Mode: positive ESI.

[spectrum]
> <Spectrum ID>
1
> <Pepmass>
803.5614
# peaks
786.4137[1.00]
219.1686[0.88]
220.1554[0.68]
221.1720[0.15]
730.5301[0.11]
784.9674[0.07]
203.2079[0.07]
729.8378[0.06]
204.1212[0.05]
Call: Tentative composition C48H73N4O6+. What was isolated is the M+2 isotope of that ion. Observed at 846 s.

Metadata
Species: Homo sapiens
Mass spectrometer: LTQ Velos ETD
Sample metadata: method: lipidomics LC-MS/MS positive mode; material: cerebrospinal fluid; clinical group: reference population (no known metabolic disease)
Project: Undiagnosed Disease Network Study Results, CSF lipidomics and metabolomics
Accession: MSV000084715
